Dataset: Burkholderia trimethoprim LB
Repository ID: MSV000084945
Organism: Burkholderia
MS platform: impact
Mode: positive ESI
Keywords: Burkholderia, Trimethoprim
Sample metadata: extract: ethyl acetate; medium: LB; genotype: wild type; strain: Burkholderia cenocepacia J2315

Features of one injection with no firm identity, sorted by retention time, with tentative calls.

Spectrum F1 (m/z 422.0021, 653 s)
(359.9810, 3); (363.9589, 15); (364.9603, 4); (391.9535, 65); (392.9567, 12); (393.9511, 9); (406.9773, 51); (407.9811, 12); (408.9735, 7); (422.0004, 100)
Likely inorganic or metal-containing ion. (p = 0.80)

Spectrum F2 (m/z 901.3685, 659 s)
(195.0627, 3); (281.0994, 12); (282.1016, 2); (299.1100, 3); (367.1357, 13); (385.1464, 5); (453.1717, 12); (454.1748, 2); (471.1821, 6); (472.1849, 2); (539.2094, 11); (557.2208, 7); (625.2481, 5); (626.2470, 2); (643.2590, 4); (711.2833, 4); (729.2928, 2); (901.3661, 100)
Likely CC(O)CC(=O)OC(C)CC(=O)OC(C)CC(=O)OC(C)CC(=O)OC(C)CC(=O)OC(C)CC(=O)OC(C)CC(=O)OC(C)CC(=O)OC(C)CC(=O)OC(C)CC(=O)O (C40H62O21, [M+Na]+). (p = 0.76).
Peak assignments: m/z 195.0627 C8H12NaO4+; m/z 281.0994 C12H18NaO6+; m/z 299.1100 C12H20NaO7+; m/z 367.1357 C16H24NaO8+; m/z 385.1464 C16H26NaO9+; m/z 453.1717 C20H30NaO10+; m/z 471.1821 C20H32NaO11+; m/z 539.2094 C24H36NaO12+; m/z 729.2928 C32H50NaO17+; m/z 901.3661 C40H62NaO21+ precursor
Ranked candidates for C40H62O21 [M+Na]+: CC(O)CC(=O)OC(C)CC(=O)OC(C)CC(=O)OC(C)CC(=O)OC(C)CC(=O)OC(C)CC(=O)OC(C)CC(=O)OC(C)CC(=O)OC(C)CC(=O)OC(C)CC(=O)O 0.76; other 0.24

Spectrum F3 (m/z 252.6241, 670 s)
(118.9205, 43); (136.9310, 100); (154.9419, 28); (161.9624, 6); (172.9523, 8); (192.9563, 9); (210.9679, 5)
Likely inorganic or metal-containing ion. (p = 0.80)

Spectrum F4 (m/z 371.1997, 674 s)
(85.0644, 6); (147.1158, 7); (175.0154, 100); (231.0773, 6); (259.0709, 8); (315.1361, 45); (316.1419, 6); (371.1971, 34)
Mass differences fit C4H8 to 315.1361. Fragments with one fitting formula: 85.0644 C5H9O+. No confident formula. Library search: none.

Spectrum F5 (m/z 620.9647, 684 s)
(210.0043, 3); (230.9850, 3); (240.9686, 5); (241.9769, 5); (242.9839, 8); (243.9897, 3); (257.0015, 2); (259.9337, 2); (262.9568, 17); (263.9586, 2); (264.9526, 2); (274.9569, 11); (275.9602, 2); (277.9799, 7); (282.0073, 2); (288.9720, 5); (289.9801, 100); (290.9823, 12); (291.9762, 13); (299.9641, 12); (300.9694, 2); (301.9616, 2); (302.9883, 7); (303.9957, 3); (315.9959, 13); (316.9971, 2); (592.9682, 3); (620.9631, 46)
Likely inorganic or metal-containing ion. (p = 0.80)

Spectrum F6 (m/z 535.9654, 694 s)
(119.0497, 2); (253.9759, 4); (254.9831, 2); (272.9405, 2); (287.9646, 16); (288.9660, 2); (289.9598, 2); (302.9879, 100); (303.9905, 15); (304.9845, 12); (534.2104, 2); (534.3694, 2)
Likely inorganic or metal-containing ion. (p = 0.80)

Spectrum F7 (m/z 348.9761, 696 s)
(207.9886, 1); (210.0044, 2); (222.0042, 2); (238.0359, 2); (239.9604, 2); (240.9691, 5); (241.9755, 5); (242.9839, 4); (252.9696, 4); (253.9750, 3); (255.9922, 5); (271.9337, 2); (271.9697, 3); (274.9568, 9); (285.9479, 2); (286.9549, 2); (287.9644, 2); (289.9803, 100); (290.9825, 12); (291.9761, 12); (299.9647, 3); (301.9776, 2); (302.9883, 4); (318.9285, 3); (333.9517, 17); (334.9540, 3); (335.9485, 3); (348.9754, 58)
Likely inorganic or metal-containing ion. (p = 0.80)

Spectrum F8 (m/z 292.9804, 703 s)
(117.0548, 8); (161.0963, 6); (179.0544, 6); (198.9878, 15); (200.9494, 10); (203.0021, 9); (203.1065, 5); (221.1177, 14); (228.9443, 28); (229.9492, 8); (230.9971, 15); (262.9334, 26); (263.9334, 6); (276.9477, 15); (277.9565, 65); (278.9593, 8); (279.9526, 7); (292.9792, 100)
Likely inorganic or metal-containing ion. (p = 0.80)

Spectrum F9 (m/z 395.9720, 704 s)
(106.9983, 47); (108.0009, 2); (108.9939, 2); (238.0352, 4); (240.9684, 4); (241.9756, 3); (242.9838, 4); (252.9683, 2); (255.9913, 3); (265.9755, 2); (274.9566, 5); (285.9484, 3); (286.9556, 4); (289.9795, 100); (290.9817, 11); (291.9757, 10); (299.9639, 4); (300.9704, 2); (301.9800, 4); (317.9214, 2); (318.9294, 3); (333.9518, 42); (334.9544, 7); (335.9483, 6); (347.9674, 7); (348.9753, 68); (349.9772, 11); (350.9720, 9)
Likely inorganic or metal-containing ion. (p = 0.80)

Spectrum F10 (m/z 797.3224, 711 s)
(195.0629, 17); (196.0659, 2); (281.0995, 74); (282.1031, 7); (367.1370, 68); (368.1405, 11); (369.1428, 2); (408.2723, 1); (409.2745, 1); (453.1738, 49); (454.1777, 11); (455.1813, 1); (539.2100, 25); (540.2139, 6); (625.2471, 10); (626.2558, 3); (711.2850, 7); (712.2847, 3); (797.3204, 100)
Ion C36H54NaO18+, likely [M+Na]+ of C36H54O18; structure open. Likely class: Carboxylic acids and derivatives. (p = 0.90).
Peak assignments: m/z 195.0629 C8H12NaO4+; m/z 281.0995 C12H18NaO6+; m/z 367.1370 C16H24NaO8+; m/z 539.2100 C24H36NaO12+; m/z 797.3204 C36H54NaO18+ precursor
Ranked candidates for C36H54O18 [M+Na]+: CC1CC(=O)OC(C)CC(=O)OC(C)CC(=O)OC(C)CC(=O)OC(C)CC(=O)OC(C)CC(=O)OC(C)CC(=O)OC(C)CC(=O)OC(C)CC(=O)O1 (in silico) 0.18; other 0.82

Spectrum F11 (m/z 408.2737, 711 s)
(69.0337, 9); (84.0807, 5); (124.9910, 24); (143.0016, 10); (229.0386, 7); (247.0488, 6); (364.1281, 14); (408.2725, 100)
Composition C21H39NNaO5+; not identified further. This ion alone may not settle the call.

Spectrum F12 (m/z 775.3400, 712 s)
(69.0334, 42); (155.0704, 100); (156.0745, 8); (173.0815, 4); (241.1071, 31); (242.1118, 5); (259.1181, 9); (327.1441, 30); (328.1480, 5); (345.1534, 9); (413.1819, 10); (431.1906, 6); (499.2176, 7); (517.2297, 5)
Ion C36H55O18+, likely [M+H]+ of C36H54O18; structure open. This ion alone may not settle the call. (p = 0.83).
Peak assignments: m/z 69.0334 C4H5O+; m/z 155.0704 C8H11O3+; m/z 241.1071 C12H17O5+; m/z 259.1181 C12H19O6+; m/z 327.1441 C16H23O7+; m/z 345.1534 C16H25O8+; m/z 431.1906 C20H31O10+; m/z 499.2176 C24H35O11+

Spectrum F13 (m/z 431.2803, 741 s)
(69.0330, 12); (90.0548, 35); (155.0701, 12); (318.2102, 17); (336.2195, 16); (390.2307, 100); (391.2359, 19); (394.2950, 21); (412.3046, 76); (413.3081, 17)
Fragments with one fitting formula: 155.0701 C8H11O3+, 90.0548 C3H8NO2+, 69.0330 C4H5O+. No confident formula. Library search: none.

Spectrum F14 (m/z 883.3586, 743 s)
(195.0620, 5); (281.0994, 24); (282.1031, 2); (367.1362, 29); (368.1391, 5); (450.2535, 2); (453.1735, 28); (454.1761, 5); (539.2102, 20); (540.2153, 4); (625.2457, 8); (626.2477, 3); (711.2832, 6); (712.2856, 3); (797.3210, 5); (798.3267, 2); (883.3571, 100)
Tentative composition C40H60NaO20+. (p = 0.89).
Peak assignments: m/z 195.0620 C8H12NaO4+; m/z 281.0994 C12H18NaO6+; m/z 367.1362 C16H24NaO8+; m/z 453.1735 C20H30NaO10+; m/z 625.2457 C28H42NaO14+; m/z 883.3571 C40H60NaO20+ precursor

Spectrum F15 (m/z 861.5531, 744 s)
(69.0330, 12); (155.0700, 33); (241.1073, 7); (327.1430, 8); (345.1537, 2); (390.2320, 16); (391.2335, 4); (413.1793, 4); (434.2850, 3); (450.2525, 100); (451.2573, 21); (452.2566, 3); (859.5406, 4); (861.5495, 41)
Fragments with one fitting formula: 155.0700 C8H11O3+, 69.0330 C4H5O+. No confident formula. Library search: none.

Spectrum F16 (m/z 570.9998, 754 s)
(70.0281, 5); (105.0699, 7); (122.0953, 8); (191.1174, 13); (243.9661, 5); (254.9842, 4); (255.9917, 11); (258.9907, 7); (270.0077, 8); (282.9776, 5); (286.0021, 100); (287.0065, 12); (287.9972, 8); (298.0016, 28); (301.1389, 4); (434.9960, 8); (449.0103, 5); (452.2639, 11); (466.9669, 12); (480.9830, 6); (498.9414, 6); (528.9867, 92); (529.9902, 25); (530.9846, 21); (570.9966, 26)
The ion at 286.0021 would be the monomer if this is a proton-bound dimer. Mass differences fit C2H2O to 528.9867. Fragments with one fitting formula: 105.0699 C8H9+. No confident formula. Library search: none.

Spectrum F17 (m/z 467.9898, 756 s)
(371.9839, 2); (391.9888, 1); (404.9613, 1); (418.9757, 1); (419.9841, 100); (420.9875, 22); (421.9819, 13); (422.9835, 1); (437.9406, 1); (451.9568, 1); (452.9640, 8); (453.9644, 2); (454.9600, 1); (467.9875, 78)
Likely inorganic or metal-containing ion. (p = 0.80)

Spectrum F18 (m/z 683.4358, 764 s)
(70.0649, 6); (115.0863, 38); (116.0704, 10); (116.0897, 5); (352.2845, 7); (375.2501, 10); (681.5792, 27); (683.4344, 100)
Fragments with one fitting formula: 116.0704 C5H10NO2+, 115.0863 C5H11N2O+, 70.0649 C4H8N+. No confident formula. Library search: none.

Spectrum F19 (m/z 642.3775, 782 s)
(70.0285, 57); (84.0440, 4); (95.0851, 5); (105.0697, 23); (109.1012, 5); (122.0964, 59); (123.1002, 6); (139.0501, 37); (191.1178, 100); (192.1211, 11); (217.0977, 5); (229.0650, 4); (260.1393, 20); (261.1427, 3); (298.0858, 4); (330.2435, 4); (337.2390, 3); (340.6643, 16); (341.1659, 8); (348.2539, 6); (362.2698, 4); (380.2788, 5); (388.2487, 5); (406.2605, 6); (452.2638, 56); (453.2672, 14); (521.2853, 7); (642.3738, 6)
Fragments with one fitting formula: 139.0501 C6H7N2O2+, 122.0964 C8H12N+, 105.0697 C8H9+, 70.0285 C3H4NO+. No confident formula. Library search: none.
